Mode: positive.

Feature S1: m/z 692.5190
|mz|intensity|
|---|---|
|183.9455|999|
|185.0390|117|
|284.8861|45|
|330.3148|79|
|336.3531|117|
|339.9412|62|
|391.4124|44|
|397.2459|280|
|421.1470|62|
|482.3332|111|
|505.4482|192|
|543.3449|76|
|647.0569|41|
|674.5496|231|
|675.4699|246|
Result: Ion formula probably C37H75NO8P+. Retention 47.4 min.

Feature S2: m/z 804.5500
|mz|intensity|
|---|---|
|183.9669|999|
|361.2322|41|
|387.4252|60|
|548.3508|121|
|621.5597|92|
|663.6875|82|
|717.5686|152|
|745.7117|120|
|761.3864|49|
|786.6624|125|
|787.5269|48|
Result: Ion formula probably C46H79NO8P+. This scan alone may not settle the call. Much of the strong signal is not assigned to this ion. Retention 48.1 min.

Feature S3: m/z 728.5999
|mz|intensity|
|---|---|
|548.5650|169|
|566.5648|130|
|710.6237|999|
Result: Ion formula probably C42H82NO8+. This scan alone may not settle the call. Much of the strong signal is not assigned to this ion. Retention 48.3 min.

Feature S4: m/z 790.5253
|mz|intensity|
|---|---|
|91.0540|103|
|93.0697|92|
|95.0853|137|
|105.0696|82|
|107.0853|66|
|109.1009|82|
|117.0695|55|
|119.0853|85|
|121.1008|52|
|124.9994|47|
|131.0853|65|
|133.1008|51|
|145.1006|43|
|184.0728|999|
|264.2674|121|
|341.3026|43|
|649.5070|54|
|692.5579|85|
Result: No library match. No formula scored well. Fragments with one fitting formula: 133.1008 C10H13+, 131.0853 C10H11+, 121.1008 C9H13+, 119.0853 C9H11+, 117.0695 C9H9+, 109.1009 C8H13+, 107.0853 C8H11+, 105.0696 C8H9+, 95.0853 C7H11+, 93.0697 C7H9+, 91.0540 C7H7+. Retention 49.5 min.

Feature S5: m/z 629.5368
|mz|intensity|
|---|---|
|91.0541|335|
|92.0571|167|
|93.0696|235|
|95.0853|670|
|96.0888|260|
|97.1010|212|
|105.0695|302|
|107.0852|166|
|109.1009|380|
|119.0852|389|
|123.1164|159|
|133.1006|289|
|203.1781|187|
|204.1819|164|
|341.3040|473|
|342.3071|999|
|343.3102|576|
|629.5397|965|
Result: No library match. No formula scored well. Fragments with one fitting formula: 133.1006 C10H13+, 123.1164 C9H15+, 119.0852 C9H11+, 109.1009 C8H13+, 107.0852 C8H11+, 105.0695 C8H9+, 97.1010 C7H13+, 95.0853 C7H11+, 93.0696 C7H9+, 91.0541 C7H7+. Commonly read as 91.0541 (benzyl or tropylium), though other structures fit. Retention 49.7 min.

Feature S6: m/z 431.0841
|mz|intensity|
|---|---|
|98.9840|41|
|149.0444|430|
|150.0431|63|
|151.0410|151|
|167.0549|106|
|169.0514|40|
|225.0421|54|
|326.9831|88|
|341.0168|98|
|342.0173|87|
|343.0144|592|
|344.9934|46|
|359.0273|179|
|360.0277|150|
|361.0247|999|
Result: Likely metal adduct ion. Retention 49.7 min.

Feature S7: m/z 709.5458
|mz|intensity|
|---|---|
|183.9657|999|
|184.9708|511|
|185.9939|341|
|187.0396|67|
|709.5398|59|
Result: Ion formula probably C37H78N2O8P+. Retention 50.0 min.

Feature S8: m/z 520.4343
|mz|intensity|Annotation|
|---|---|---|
|252.2675|122|C17H34N+|
|264.2678|999|C18H34N+|
|282.2785|180|C18H36NO+|
|502.4978|108||
Result: Ion formula probably C32H58NO4+. This spectrum alone may not be enough to confirm it. Retention 50.4 min.

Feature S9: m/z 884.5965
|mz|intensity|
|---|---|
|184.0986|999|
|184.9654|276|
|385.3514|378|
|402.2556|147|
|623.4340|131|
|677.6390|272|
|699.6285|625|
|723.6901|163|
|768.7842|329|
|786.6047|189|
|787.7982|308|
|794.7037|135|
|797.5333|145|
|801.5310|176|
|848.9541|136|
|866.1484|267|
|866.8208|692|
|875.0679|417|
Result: Ion formula probably C48H87NO11P+. Retention 51.1 min.

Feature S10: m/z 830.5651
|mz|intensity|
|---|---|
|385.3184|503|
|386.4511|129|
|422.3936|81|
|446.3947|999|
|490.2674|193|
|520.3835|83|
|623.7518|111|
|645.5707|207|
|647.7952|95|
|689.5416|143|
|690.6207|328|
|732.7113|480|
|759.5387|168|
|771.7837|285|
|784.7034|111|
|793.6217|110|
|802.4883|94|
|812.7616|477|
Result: Ion formula probably C48H81NO8P+. Retention 51.3 min.

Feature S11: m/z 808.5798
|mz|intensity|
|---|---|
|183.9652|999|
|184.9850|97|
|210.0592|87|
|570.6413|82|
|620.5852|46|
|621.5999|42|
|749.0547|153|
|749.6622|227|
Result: Ion formula probably C46H83NO8P+. Retention 51.8 min.

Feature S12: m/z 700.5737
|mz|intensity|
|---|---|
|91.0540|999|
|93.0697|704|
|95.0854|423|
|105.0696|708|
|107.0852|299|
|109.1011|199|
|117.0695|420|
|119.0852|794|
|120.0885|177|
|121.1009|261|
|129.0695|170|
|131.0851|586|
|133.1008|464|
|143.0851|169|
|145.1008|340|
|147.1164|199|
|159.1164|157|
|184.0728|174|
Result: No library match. No formula scored well. Fragments with one fitting formula: 159.1164 C12H15+, 147.1164 C11H15+, 145.1008 C11H13+, 143.0851 C11H11+, 133.1008 C10H13+, 131.0851 C10H11+, 129.0695 C10H9+, 121.1009 C9H13+, 119.0852 C9H11+, 117.0695 C9H9+, 109.1011 C8H13+, 107.0852 C8H11+, 105.0696 C8H9+, 95.0854 C7H11+, 93.0697 C7H9+, 91.0540 C7H7+. Commonly read as 91.0540 (benzyl or tropylium), though other structures fit. Retention 52.2 min.

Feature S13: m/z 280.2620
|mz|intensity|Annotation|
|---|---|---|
|95.0853|172|C7H11+|
|97.1009|82|C7H13+|
|109.1009|187|C8H13+|
|114.0910|85|C6H12NO+|
|121.1008|92|C9H13+|
|123.1165|133|C9H15+|
|128.1066|95|C7H14NO+|
|135.1163|96|C10H15+|
|147.1163|92|C11H15+|
|149.1320|110|C11H17+|
|151.1476|81|C11H19+|
|161.1320|87||
|163.1476|88|C12H19+|
|165.1632|100|C12H21+|
|179.1789|84|C13H23+|
|245.2255|679|C18H29+ (loss of H2O + NH3)|
|263.2361|907|C18H31O+ (loss of NH3)|
|280.2625|999|C18H34NO+ (precursor)|
Result: Probably FA 18:2 amide, C18H33NO, as [M+H]+. Retention 53.7 min.

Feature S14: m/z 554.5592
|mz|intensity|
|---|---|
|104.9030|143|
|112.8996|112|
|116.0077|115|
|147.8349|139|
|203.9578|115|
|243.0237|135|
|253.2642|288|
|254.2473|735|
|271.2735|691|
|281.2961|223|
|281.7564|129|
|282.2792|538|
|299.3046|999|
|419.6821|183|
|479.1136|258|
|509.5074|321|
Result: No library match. Tentative formulas, best first: C34H72N3O2+ 0.16. Retention 53.8 min.

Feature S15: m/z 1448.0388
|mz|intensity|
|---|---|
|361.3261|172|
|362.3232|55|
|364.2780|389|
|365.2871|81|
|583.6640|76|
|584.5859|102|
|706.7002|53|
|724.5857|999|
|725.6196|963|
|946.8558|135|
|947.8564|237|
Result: Ion formula probably C82H149N2O14P2+. This ion alone may not settle the call. Much of the strong signal is not assigned to this ion. Retention 55.0 min.

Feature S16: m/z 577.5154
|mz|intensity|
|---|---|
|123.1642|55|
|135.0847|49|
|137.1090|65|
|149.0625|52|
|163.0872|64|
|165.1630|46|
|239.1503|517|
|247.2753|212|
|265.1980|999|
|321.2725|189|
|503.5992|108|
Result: The ion is C37H69O4+. This scan alone may not settle the call. Retention 55.7 min.

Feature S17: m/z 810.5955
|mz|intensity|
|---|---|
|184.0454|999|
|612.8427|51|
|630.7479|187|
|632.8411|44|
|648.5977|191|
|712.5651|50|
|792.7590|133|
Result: Ion formula probably C46H85NO8P+. Retention 56.6 min.

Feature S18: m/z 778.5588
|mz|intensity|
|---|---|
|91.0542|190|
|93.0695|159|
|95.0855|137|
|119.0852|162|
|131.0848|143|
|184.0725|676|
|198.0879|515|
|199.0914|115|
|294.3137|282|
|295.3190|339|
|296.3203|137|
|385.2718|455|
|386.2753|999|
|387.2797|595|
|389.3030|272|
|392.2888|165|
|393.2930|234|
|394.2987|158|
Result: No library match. No formula scored well. Fragments with one fitting formula: 131.0848 C10H11+, 119.0852 C9H11+, 95.0855 C7H11+, 93.0695 C7H9+, 91.0542 C7H7+. Commonly read as 91.0542 (benzyl or tropylium), though other structures fit. Retention 57.1 min.

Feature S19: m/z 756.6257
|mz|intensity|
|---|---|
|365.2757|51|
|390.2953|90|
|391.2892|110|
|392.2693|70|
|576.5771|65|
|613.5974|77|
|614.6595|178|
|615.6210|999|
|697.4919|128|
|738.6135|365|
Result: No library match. Tentative formulas, best first: C44H87NO6P+ 0.33. Retention 58.3 min.

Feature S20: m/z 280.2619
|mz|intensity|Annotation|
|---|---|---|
|95.0854|336|C7H11+|
|97.1010|156|C7H13+|
|109.1010|341|C8H13+|
|114.0911|154|C6H12NO+|
|121.1009|144|C9H13+|
|123.1165|221|C9H15+|
|128.1066|125|C7H14NO+|
|133.1009|137|C10H13+|
|135.1165|160|C10H15+|
|137.1320|123|C10H17+|
|147.1165|147|C11H15+|
|149.1322|177|C11H17+|
|161.1321|158||
|163.1477|159|C12H19+|
|165.1634|138|C12H21+|
|245.2257|858|C18H29+ (loss of H2O + NH3)|
|263.2364|999|C18H31O+ (loss of NH3)|
|280.2627|892|C18H34NO+ (precursor)|
Result: Ion C18H34NO+, likely [M+H]+ of C18H33NO; structure open. Retention 59.4 min.

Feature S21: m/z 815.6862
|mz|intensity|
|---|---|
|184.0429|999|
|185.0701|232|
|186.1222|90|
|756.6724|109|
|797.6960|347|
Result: Ion formula probably C47H94N2O6P+. What was isolated is the M+2 isotope of that ion. Retention 60.0 min.

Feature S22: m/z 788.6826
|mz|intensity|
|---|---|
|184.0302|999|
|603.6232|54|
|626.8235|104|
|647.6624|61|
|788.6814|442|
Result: Ion formula probably C46H92NO8+. What was isolated is the M+2 isotope of that ion. Retention 62.1 min.

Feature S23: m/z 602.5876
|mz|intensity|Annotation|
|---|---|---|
|250.2522|125|C17H32N+|
|262.2523|999|C18H32N+|
|264.2679|40|C18H34N+|
|280.2627|201|C18H34NO+|
Result: A weak lead: Cer 40:2;O2, C40H77NO3, [M+H-H2O]+. Retention 62.3 min.

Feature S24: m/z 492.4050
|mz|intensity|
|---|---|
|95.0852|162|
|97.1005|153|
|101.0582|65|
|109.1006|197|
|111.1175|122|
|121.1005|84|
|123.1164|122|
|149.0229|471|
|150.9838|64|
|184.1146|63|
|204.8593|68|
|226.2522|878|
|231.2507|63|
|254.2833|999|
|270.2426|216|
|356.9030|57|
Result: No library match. Tentative formulas, best first: C27H58NO4S+ 0.32. Fragments with one fitting formula: 123.1164 C9H15+, 121.1005 C9H13+, 109.1006 C8H13+, 97.1005 C7H13+, 95.0852 C7H11+. Retention 62.3 min.

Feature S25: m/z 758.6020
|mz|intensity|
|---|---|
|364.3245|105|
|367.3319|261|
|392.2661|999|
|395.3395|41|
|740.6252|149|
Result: Ion formula probably C43H85NO7P+. Retention 62.4 min.

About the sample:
Sample origin: Mus musculus
Mass spectrometer: LTQ Orbitrap Velos
Material: brain cortex
Treatment: wild-type West Nile virus
Strain: C57BL/6J
Time: 6 days
Extract: MPLEx chloroform/methanol, lipid phase
Method: LC-MS/MS lipidomics, positive mode, C18 150 mm
Title: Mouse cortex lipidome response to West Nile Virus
Keywords: omics, lipidomics, WNV
MassIVE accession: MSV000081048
